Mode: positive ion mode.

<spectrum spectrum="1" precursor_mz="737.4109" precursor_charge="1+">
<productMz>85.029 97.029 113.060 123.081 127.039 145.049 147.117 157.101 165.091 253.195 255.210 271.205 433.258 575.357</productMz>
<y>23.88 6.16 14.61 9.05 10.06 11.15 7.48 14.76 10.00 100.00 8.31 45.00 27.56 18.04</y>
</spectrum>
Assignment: C39H61O13+; most likely C39H60O13 as [M+H]+. No structure assigned. RT 310 s.
Annotated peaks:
  m/z 575.357 C33H51O8+
  m/z 433.258 C25H37O6+
  m/z 271.205 C19H27O+
  m/z 255.210 C19H27+
  m/z 253.195 C19H25+
  m/z 165.091 C10H13O2+
  m/z 157.101 C12H13+
  m/z 147.117 C11H15+
  m/z 145.049 C6H9O4+
  m/z 127.039 C6H7O3+
  m/z 123.081 C8H11O+
  m/z 113.060 C6H9O2+
  m/z 97.029 C5H5O2+
  m/z 85.029 C4H5O2+

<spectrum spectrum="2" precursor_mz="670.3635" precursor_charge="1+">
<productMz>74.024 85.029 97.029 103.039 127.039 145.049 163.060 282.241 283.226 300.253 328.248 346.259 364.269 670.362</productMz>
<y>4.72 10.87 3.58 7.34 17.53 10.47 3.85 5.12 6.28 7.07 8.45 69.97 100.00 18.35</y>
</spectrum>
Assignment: C30H56NO15+; most likely C30H55NO15 as [M+H]+. No structure assigned. RT 305 s.
Annotated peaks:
  m/z 670.362 precursor
  m/z 364.269 C18H38NO6+
  m/z 346.259 C18H36NO5+
  m/z 328.248 C18H34NO4+
  m/z 300.253 C17H34NO3+
  m/z 283.226 C17H31O3+
  m/z 145.049 C6H9O4+
  m/z 127.039 C6H7O3+
  m/z 103.039 C4H7O3+
  m/z 85.029 C4H5O2+
  m/z 74.024 C2H4NO2+
Chance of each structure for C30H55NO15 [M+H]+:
  O=C(CCCCCCCCCC1NC(CO)C(O)C1OC1OC(CO)C(O)C(O)C1O)CCCOC1OC(CO)C(O)C(O)C1O, p=0.20
  other, p=0.80

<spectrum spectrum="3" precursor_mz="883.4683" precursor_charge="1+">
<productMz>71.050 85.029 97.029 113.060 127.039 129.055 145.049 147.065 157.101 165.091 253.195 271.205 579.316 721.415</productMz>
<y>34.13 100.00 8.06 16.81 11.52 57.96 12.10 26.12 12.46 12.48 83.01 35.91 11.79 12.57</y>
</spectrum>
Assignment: Tentatively C=C1CCC2(OC1)OC1CC3C4CC=C5CC(OC6OC(CO)C(OC7OC(CO)C(O)C(O)C7O)C(O)C6OC6OC(C)C(O)C(O)C6O)CCC5(C)C4CCC3(C)C1C2C or a related isomer (C45H70O17, [M+H]+). Likely class: Steroids and steroid derivatives. RT 305 s.
Annotated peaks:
  m/z 721.415 C39H61O12+
  m/z 579.316 C31H47O10+
  m/z 271.205 C19H27O+
  m/z 253.195 C19H25+
  m/z 165.091 C10H13O2+
  m/z 157.101 C12H13+
  m/z 147.065 C6H11O4+
  m/z 145.049 C6H9O4+
  m/z 129.055 C6H9O3+
  m/z 127.039 C6H7O3+
  m/z 113.060 C6H9O2+
  m/z 97.029 C5H5O2+
  m/z 85.029 C4H5O2+
  m/z 71.050 C4H7O+

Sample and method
Source: Arisaema triphyllum
Acquired on: Orbitrap Fusion
Setting: botanical garden, adult live plants
Material: leaf
Title: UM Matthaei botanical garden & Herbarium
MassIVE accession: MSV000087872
